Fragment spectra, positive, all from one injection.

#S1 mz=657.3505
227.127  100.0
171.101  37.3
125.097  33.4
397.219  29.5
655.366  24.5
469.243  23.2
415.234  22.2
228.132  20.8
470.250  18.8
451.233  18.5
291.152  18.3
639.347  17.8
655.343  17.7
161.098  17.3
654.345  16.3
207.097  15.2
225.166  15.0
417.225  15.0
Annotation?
Fragments with one fitting formula: 125.097 C8H13O+. Formula: undetermined. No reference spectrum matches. Retention 5.3 min.

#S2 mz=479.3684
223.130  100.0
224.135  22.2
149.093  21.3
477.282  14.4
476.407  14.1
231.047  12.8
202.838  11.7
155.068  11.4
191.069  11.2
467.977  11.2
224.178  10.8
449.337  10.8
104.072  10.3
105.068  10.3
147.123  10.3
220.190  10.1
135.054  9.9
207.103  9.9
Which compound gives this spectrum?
Fragments with one fitting formula: 147.123 C5H15N4O+. Formula: undetermined. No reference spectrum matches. Retention 7.5 min.

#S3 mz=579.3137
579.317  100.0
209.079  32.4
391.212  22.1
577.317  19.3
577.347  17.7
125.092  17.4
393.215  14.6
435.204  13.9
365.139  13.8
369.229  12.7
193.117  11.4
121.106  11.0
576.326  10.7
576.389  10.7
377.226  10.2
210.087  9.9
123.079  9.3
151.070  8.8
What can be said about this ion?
Formula: undetermined. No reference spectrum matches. Retention 6.0 min.

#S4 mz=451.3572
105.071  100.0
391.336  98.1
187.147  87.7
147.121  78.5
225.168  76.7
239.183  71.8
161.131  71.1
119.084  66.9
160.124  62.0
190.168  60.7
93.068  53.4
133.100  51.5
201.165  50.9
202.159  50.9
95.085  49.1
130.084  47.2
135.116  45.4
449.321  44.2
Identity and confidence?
Ion formula C31H47O2+; adduct and structure open. Some main peaks are unassigned, so the spectrum may be mixed. Retention 7.5 min.

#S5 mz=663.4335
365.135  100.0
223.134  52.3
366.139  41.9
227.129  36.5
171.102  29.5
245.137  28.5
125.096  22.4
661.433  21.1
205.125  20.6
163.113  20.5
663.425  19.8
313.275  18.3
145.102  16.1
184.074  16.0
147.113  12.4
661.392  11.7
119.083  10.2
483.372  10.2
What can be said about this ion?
Mass differences fit C6H12O6 to 483.372. Fragments with one fitting formula: 163.113 C11H15O+. Formula: undetermined. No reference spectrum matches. Retention 6.0 min.

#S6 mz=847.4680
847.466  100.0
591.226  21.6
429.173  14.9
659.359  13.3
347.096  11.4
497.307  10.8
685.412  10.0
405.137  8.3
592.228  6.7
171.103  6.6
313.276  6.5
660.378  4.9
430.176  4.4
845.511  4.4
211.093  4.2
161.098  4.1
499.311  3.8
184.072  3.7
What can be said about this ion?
Mass differences fit C6H10O5 to 685.412. Formula: undetermined. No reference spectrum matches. Retention 6.0 min.

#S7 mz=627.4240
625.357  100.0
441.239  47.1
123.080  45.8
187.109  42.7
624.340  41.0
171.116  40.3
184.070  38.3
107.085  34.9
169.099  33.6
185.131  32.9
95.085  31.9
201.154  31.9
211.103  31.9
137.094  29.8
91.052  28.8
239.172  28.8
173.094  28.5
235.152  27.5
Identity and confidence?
Fragments with one fitting formula: 107.085 C8H11+, 95.085 C7H11+. Formula: undetermined. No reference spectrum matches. Retention 5.6 min.

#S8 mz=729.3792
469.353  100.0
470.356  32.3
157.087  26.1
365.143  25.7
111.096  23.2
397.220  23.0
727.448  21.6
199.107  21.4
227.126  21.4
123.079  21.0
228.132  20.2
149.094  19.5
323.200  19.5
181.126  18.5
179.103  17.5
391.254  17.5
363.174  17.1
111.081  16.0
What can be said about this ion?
Fragments with one fitting formula: 111.081 C7H11O+. Formula: undetermined. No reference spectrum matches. Retention 6.0 min.

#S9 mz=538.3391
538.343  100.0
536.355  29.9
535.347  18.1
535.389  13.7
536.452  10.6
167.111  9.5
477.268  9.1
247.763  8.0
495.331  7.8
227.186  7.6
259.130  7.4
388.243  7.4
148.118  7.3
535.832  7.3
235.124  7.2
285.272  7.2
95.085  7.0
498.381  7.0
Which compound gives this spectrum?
Mass differences fit HNCO to 495.331. Fragments with one fitting formula: 95.085 C7H11+. Formula: undetermined. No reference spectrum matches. Retention 7.0 min.

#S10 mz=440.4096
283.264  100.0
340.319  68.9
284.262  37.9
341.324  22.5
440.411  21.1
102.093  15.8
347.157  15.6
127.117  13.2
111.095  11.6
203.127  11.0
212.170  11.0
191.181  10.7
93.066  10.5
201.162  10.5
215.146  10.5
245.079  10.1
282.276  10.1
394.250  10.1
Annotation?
Best ion formula, uncertain: C27H54NO3+. Retention 6.0 min.

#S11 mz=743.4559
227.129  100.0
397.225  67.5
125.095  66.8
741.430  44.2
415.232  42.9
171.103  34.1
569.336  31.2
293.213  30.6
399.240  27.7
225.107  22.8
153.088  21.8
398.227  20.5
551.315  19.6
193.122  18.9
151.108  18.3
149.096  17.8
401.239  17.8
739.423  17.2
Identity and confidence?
Formula: undetermined. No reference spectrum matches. Retention 5.6 min.

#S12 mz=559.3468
227.127  100.0 (C12H19O4+)
171.102  58.1 (C9H15O3+)
125.096  51.7 (C8H13O+)
371.244  49.9 (C20H35O6+)
397.221  28.0 (C21H33O7+)
415.232  24.4 (C21H35O8+)
107.085  18.9 (C8H11+)
372.243  18.9
556.351  17.6
398.219  17.2
228.131  15.7
126.100  11.4
541.331  10.9
556.855  10.7
153.090  10.5 (C9H13O2+)
172.105  10.2
542.340  9.9
97.102  9.6 (C7H13+)
What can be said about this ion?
Best ion formula, uncertain: C29H51O10+. Retention 6.1 min.

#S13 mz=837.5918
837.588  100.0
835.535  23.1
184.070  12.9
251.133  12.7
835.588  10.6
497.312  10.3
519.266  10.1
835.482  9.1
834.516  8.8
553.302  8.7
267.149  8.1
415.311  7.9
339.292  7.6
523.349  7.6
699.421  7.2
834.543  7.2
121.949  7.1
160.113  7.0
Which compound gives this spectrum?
Fragments with one fitting formula: 160.113 C11H14N+. Formula: undetermined. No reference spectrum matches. Retention 7.4 min.

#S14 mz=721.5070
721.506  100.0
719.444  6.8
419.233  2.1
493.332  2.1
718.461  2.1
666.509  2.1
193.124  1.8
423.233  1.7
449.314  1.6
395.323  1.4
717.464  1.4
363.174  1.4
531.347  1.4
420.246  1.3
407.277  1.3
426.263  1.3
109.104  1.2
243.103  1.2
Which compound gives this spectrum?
Formula: undetermined. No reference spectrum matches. Retention 6.9 min.

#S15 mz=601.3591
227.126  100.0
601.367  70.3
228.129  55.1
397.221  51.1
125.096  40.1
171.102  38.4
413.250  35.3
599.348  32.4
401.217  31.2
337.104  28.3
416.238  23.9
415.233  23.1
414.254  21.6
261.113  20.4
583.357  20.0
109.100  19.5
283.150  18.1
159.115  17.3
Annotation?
Formula: undetermined. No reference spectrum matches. Retention 5.5 min.

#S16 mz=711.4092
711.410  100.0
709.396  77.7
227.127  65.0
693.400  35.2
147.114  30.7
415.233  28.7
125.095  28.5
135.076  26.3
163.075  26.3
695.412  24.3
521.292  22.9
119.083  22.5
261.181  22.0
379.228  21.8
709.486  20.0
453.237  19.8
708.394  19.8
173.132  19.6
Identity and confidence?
Mass differences fit H2O to 693.400. Fragments with one fitting formula: 173.132 C13H17+. Formula: undetermined. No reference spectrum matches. Retention 5.6 min.

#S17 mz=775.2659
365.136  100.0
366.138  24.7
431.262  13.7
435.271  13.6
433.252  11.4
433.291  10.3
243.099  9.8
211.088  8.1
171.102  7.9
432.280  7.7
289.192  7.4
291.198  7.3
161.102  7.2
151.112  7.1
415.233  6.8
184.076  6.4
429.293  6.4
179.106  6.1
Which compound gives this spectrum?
Fragments with one fitting formula: 171.102 C9H15O3+. Formula: undetermined. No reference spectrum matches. Retention 6.0 min.

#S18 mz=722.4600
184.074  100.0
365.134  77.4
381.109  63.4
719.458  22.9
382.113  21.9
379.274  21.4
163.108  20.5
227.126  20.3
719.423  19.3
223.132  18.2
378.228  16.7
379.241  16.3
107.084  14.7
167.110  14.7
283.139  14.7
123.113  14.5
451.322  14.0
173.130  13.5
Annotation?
Fragments with one fitting formula: 163.108 C6H15N2O3+. Formula: undetermined. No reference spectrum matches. Retention 6.0 min.

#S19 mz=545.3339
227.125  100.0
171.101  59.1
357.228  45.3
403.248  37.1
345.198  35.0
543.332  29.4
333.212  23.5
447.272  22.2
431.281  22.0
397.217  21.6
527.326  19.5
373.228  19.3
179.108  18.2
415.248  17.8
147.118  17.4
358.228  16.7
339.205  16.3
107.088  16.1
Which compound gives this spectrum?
Formula: undetermined. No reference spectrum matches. Retention 5.9 min.

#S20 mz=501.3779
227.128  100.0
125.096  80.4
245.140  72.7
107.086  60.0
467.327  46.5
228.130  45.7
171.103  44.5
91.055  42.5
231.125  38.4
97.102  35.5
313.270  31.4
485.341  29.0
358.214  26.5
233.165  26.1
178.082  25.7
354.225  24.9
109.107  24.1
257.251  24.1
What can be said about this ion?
Fragments with one fitting formula: 125.096 C8H13O+, 107.086 C8H11+, 91.055 C7H7+. Commonly read as 91.055 (benzyl or tropylium), though other structures fit. Formula: undetermined. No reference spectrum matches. Retention 6.0 min.

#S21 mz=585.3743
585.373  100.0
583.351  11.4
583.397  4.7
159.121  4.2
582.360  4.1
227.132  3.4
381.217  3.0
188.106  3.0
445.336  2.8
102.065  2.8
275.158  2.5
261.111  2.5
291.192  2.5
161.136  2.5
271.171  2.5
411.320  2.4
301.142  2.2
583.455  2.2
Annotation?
Fragments with one fitting formula: 102.065 C3H8N3O+. Formula: undetermined. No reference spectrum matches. Retention 6.2 min.

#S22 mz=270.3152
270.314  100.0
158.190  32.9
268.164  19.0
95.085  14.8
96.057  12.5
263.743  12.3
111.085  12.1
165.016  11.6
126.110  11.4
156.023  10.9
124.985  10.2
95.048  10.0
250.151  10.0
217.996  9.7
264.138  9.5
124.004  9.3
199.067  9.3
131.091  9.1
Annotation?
Ion formula C18H40N+; adduct and structure open. Retention 5.3 min.

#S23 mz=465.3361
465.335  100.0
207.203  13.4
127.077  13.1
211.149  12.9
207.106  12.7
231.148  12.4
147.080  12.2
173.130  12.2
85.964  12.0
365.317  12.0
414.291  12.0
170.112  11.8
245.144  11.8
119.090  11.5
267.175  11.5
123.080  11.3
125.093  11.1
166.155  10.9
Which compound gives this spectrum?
Best ion formula, uncertain: C31H45O3+. Some main peaks are unassigned, so the spectrum may be mixed. Retention 6.8 min.

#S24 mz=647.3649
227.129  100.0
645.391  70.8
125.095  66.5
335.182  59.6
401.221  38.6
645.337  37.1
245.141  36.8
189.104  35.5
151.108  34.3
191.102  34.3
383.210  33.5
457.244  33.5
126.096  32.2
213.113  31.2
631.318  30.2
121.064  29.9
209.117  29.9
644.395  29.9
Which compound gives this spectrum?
Formula: undetermined. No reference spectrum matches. Retention 5.0 min.

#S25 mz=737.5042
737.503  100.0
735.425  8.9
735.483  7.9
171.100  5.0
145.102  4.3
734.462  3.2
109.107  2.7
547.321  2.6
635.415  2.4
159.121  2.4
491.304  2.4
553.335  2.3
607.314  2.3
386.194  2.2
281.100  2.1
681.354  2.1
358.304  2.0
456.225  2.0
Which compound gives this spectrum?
Fragments with one fitting formula: 145.102 C11H13+. Formula: undetermined. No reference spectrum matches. Retention 6.2 min.

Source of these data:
Source given for the study: Homo sapiens
Instrument: maXis
Study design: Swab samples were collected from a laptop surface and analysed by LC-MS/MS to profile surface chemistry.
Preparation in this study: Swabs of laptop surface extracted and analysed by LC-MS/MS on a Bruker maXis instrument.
Reinjection: yes
Material: laptop surface swab
Setting: laptop surface
Dataset: laptop v3
Repository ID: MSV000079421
